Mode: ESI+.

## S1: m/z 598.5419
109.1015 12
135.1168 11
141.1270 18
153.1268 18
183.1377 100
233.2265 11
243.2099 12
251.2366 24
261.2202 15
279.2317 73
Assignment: By mass alone: 141.1270 C9H17O+, 135.1168 C10H15+, 109.1015 C8H13+. Retention 527 s.

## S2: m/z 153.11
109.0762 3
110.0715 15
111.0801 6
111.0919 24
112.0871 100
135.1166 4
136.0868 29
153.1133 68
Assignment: Unassigned. Retention 526 s.

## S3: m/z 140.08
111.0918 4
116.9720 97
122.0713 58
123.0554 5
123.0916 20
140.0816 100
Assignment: By mass alone: 123.0554 C6H7N2O+, 122.0713 C6H8N3+. Retention 521 s.

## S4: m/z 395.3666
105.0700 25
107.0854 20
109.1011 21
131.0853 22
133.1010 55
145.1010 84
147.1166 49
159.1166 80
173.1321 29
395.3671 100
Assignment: By mass alone: 173.1321 C13H17+, 159.1166 C12H15+, 147.1166 C11H15+, 145.1010 C11H13+, 133.1010 C10H13+, 131.0853 C10H11+, 109.1011 C8H13+, 107.0854 C8H11+, 105.0700 C8H9+. Retention 519 s.

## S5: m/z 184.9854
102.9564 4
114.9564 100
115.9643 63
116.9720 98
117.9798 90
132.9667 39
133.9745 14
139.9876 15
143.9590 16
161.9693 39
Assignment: Likely inorganic or metal-containing ion. (p = 0.80). Retention 520 s.

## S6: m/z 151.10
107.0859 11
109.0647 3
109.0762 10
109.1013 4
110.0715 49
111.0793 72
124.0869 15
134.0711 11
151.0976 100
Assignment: By mass alone: 110.0715 C5H8N3+, 109.1013 C8H13+, 109.0762 C6H9N2+, 107.0859 C8H11+. Retention 522 s.

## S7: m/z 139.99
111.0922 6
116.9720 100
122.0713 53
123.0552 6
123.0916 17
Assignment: No annotation. Retention 522 s.

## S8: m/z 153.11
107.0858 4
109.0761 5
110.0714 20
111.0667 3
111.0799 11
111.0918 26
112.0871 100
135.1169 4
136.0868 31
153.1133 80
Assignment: No confident match or formula. Retention 520 s.

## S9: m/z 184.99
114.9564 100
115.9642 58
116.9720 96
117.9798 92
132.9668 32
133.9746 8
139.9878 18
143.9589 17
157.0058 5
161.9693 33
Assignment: Likely inorganic or metal-containing ion. (p = 0.80). Retention 526 s.

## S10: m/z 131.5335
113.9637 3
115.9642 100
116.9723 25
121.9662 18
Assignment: Likely inorganic or metal-containing ion. (p = 0.80). Retention 524 s.

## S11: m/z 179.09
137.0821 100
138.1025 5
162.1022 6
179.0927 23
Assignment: By mass alone: 137.0821 C6H9N4+. Retention 518 s.

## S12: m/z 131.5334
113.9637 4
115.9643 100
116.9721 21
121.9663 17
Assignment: Likely inorganic or metal-containing ion. (p = 0.80). Retention 518 s.

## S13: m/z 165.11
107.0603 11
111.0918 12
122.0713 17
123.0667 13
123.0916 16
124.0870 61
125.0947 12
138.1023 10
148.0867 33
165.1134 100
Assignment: By mass alone: 111.0918 C6H11N2+. Retention 523 s.

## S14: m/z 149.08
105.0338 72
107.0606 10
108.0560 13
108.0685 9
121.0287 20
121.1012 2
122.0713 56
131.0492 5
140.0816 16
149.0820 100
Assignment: Not annotated. Retention 523 s.

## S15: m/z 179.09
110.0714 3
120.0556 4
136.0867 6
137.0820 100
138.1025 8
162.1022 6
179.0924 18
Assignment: By mass alone: 137.0820 C6H9N4+. Retention 525 s.

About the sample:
The study covers: Homo sapiens, Felis catus
MS platform: qExactive
Run details: method: C18 reversed phase, positive mode, QExactive, data-dependent MS/MS; extract: 70% methanol swab extract
Data set: Fermentation Festival Samples GNPS
